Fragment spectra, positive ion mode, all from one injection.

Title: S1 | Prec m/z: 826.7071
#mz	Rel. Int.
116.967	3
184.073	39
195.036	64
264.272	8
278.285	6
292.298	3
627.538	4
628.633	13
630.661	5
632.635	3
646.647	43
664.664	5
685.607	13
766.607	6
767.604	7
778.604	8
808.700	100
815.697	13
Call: Neutral losses: H2O to 808.700, C6H12O6 to 646.647. Elutes at 8.7 min.

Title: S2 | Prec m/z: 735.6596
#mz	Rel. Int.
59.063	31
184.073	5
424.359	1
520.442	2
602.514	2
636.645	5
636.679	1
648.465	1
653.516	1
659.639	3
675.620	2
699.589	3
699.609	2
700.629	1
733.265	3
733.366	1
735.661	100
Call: The ion is C45H87N2O5+. This ion alone may not settle the call. Elutes at 9.0 min.

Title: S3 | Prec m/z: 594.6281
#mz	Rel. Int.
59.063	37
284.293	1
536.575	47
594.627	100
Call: Reads as inorganic or metal-containing ion. Confidence 0.80. Elutes at 8.9 min.

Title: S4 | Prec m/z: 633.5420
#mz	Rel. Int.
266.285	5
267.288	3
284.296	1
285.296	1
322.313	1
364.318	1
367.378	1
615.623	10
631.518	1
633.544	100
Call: The ion is C38H74NaO5+. This ion alone may not settle the call. Elutes at 8.6 min.

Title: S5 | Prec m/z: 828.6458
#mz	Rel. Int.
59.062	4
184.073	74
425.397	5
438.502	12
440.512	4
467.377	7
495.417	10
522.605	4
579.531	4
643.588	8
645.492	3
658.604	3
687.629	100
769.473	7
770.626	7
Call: Neutral losses: C2H8NO4P to 687.629. Ion formula probably C47H91NO8P+. Confidence 0.78. Elutes at 8.8 min.

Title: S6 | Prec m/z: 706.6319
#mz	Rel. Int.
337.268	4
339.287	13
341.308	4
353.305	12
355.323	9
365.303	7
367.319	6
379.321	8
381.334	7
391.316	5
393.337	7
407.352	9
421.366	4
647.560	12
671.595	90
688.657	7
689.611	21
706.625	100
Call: Neutral losses: NH3 to 689.611, H2O + NH3 to 671.595, C3H9N to 647.560. Ranked ion formulas (unconfirmed): C44H84NO5+, score 0.77. Top candidate: [M+NH4]+ of C44H80O5. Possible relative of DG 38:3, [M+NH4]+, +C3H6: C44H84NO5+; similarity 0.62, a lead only. Elutes at 8.9 min.

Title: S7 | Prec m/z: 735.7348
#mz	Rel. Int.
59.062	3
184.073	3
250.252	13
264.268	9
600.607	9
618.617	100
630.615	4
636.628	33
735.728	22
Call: Tentatively the lipid Cer 47:2;O2 (C47H91NO3, [M+NH4]+). Confidence 0.69. Elutes at 8.8 min.

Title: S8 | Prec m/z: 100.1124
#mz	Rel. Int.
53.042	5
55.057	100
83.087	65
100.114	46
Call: Neutral losses: NH3 to 83.087. The ion is C6H14N+. Elutes at 8.8 min.

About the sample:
Source: Homo sapiens
Strain: Huh-7
Material: cultured liver cells
Method: positive mode QTOF
Project: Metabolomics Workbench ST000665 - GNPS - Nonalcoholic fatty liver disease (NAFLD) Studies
